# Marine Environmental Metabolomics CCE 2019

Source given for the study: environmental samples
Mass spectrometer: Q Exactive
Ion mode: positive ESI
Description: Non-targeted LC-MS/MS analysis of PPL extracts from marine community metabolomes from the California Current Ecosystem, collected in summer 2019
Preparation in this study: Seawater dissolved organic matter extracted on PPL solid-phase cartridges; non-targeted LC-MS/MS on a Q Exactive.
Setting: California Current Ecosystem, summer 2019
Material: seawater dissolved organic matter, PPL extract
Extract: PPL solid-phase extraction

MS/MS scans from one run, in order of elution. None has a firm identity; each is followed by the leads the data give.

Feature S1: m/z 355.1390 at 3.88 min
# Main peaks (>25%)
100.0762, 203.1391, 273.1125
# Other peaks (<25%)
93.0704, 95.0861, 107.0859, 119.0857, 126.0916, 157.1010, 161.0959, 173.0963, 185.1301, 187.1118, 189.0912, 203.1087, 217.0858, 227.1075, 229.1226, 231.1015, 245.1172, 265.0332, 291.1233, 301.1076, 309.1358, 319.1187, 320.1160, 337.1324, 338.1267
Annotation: C17H23O8+; most likely C17H22O8 as [M+H]+. No structure assigned.

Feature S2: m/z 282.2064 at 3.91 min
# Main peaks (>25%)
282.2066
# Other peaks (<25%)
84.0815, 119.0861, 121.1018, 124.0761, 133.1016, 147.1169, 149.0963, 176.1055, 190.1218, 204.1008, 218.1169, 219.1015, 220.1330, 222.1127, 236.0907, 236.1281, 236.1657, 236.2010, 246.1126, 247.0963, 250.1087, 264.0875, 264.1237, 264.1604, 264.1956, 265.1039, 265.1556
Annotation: Best ion formula, uncertain: C16H28NO3+.

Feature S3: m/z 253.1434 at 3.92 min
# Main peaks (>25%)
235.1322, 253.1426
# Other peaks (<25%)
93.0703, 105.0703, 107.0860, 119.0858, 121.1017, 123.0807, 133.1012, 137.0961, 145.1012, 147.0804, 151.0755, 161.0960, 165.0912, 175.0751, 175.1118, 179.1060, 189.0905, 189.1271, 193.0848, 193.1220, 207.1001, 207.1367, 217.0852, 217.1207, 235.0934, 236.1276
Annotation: Precursor loses CH2O2 + H2O to 189.1271, C6H10O4 to 107.0860. Small ions: 123.0807 C8H11O+, 119.0858 C9H11+, 107.0860 C8H11+, 105.0703 C8H9+, 93.0703 C7H9+.

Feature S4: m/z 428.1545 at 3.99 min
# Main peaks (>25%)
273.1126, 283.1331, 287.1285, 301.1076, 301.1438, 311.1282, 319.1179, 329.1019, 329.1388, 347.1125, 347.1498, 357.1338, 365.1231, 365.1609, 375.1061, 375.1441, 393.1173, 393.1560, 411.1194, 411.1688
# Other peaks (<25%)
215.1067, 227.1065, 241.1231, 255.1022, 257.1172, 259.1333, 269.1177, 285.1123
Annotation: C19H26NO10+; most likely C19H22O10 as [M+NH4]+. No structure assigned.

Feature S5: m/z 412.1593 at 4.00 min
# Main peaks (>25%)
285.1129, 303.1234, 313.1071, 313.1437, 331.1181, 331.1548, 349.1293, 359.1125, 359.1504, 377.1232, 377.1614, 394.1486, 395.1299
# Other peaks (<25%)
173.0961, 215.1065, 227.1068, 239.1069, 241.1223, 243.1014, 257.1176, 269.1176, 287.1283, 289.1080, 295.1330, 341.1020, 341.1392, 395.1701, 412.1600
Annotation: C19H26NO9+; most likely C19H22O9 as [M+NH4]+. No structure assigned.

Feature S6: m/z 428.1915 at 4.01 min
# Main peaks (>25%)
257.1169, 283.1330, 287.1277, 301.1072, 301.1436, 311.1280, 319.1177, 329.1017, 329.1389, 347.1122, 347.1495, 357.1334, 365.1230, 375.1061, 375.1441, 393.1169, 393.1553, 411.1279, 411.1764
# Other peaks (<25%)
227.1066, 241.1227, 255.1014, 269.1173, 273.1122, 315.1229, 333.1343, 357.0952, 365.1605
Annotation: C20H30NO9+; most likely C20H26O9 as [M+NH4]+. No structure assigned.

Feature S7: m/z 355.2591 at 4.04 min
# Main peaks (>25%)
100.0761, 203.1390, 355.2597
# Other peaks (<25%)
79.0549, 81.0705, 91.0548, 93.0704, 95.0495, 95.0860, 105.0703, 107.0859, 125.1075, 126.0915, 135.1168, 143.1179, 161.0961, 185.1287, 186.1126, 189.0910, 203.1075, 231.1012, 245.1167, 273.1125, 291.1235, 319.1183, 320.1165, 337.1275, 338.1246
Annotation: C19H35N2O4+; most likely C19H34N2O4 as [M+H]+. No structure assigned.
Annotated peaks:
  m/z 355.2597 C19H35N2O4+ precursor
  m/z 203.1390 C9H19N2O3+
  m/z 186.1126 C9H16NO3+
  m/z 185.1287 C9H17N2O2+
  m/z 143.1179 C7H15N2O+
  m/z 126.0915 C7H12NO+
  m/z 125.1075 C7H13N2+
  m/z 107.0859 C8H11+
  m/z 100.0761 C5H10NO+
  m/z 95.0860 C7H11+
  m/z 93.0704 C7H9+

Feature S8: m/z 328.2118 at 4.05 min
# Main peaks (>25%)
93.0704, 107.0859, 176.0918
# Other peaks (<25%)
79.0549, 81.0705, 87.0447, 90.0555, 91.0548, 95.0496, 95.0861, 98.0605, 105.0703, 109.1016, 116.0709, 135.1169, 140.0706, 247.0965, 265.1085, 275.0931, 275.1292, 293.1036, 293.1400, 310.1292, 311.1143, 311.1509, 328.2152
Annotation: Best ion formula, uncertain: C17H30NO5+.
Annotated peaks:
  m/z 328.2152 C17H30NO5+ precursor
  m/z 176.0918 C7H14NO4+
  m/z 140.0706 C7H10NO2+
  m/z 135.1169 C10H15+
  m/z 116.0709 C5H10NO2+
  m/z 107.0859 C8H11+
  m/z 98.0605 C5H8NO+
  m/z 95.0861 C7H11+
  m/z 93.0704 C7H9+
  m/z 91.0548 C7H7+
  m/z 90.0555 C3H8NO2+
  m/z 87.0447 C4H7O2+
  m/z 81.0705 C6H9+
  m/z 79.0549 C6H7+

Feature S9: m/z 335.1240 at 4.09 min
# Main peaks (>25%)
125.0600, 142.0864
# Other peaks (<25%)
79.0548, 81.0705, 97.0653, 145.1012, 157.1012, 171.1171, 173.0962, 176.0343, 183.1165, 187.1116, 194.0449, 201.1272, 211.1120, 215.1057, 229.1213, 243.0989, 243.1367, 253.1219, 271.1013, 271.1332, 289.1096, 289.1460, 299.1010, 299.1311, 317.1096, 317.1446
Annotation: Best ion formula, uncertain: C16H19N2O6+.
Annotated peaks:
  m/z 194.0449 C9H8NO4+
  m/z 176.0343 C9H6NO3+
  m/z 157.1012 C12H13+
  m/z 142.0864 C7H12NO2+
  m/z 125.0600 C7H9O2+
  m/z 97.0653 C6H9O+
  m/z 81.0705 C6H9+
  m/z 79.0548 C6H7+

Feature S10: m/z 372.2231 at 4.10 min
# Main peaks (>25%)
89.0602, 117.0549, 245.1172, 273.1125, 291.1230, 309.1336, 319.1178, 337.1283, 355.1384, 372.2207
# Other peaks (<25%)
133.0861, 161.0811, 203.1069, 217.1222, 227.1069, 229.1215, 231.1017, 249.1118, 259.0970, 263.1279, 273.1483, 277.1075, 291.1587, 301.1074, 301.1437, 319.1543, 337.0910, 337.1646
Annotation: Small ions: 117.0549 C5H9O3+, 89.0602 C4H9O2+.

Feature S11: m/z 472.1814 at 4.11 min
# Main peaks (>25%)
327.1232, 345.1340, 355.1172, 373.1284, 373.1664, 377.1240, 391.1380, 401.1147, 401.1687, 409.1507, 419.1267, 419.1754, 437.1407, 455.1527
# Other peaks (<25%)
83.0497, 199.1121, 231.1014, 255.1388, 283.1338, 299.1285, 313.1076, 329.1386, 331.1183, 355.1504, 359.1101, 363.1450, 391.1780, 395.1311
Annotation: Ion formula C21H30NO11+; adduct and structure open.

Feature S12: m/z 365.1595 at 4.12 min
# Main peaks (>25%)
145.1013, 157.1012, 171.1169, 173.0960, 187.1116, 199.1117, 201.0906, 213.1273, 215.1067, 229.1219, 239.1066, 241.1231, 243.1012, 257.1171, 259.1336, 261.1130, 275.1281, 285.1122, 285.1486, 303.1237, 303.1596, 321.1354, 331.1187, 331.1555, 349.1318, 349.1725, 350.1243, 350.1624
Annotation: C19H25O7+; most likely C19H24O7 as [M+H]+. No structure assigned.
Annotated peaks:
  m/z 331.1187 C18H19O6+
  m/z 321.1354 C17H21O6+
  m/z 303.1596 C18H23O4+
  m/z 303.1237 C17H19O5+
  m/z 285.1122 C17H17O4+
  m/z 275.1281 C16H19O4+
  m/z 261.1130 C15H17O4+
  m/z 259.1336 C16H19O3+
  m/z 241.1231 C16H17O2+
  m/z 215.1067 C14H15O2+
  m/z 213.1273 C15H17O+
  m/z 199.1117 C14H15O+
  m/z 187.1116 C13H15O+
  m/z 173.0960 C12H13O+
  m/z 171.1169 C13H15+
  m/z 157.1012 C12H13+

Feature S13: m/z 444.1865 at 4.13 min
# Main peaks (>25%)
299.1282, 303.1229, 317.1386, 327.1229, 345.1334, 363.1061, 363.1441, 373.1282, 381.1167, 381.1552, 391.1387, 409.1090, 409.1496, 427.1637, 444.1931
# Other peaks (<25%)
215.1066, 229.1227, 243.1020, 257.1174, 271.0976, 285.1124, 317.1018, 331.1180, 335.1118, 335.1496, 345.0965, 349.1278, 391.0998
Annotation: C20H30NO10+; most likely C20H26O10 as [M+NH4]+. No structure assigned.

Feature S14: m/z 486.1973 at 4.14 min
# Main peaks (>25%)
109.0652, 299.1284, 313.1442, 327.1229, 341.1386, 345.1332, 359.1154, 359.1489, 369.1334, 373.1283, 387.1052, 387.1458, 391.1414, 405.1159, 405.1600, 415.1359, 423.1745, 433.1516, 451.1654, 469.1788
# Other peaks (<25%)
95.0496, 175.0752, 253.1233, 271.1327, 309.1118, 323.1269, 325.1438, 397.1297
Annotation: Ion formula C22H32NO11+; adduct and structure open.

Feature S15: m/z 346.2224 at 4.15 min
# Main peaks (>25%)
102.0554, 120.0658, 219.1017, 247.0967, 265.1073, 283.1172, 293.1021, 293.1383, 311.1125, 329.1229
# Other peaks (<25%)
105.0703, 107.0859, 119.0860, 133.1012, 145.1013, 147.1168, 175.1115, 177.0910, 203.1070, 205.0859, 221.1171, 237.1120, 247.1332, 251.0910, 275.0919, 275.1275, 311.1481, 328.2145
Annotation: C17H32NO6+; most likely C17H31NO6 as [M+H]+. No structure assigned.

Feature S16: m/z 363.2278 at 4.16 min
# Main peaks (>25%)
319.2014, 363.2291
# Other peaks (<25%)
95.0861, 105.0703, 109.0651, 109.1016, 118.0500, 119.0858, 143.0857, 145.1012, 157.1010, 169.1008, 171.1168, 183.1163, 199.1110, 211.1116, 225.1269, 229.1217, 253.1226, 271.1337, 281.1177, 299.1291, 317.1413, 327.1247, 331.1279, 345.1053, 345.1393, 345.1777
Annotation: Best ion formula, uncertain: C20H31N2O4+. A better scan would help confirm this.

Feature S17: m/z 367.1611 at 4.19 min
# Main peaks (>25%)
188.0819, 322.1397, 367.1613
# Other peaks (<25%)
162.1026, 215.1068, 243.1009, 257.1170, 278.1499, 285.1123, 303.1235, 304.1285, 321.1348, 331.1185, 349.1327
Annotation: Best ion formula, uncertain: C16H23N4O6+.

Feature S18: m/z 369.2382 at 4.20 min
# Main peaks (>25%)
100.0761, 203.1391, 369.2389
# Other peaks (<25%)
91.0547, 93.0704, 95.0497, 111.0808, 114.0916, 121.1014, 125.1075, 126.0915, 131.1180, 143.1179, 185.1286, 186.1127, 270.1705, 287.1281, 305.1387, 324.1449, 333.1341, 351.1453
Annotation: Best ion formula, uncertain: C19H33N2O5+.
Annotated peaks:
  m/z 369.2389 C19H33N2O5+ precursor
  m/z 203.1391 C9H19N2O3+
  m/z 186.1127 C9H16NO3+
  m/z 185.1286 C9H17N2O2+
  m/z 143.1179 C7H15N2O+
  m/z 126.0915 C7H12NO+
  m/z 125.1075 C7H13N2+
  m/z 114.0916 C6H12NO+
  m/z 100.0761 C5H10NO+
  m/z 93.0704 C7H9+

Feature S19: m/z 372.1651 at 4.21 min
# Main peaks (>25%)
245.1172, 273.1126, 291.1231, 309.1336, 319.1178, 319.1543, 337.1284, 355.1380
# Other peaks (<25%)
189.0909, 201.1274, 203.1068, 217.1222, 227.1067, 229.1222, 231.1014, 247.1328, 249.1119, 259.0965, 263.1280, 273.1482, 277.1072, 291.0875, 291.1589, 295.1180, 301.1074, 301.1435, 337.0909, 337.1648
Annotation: C17H26NO8+; most likely C17H22O8 as [M+NH4]+. No structure assigned.
Annotated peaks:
  m/z 309.1336 C16H21O6+
  m/z 301.1074 C17H17O5+
  m/z 295.1180 C15H19O6+
  m/z 291.1231 C16H19O5+
  m/z 291.0875 C15H15O6+
  m/z 277.1072 C15H17O5+
  m/z 273.1126 C16H17O4+
  m/z 263.1280 C15H19O4+
  m/z 259.0965 C15H15O4+
  m/z 247.1328 C15H19O3+
  m/z 245.1172 C15H17O3+
  m/z 229.1222 C15H17O2+
  m/z 227.1067 C15H15O2+
  m/z 217.1222 C14H17O2+
  m/z 203.1068 C13H15O2+
  m/z 201.1274 C14H17O+
  m/z 189.0909 C12H13O2+
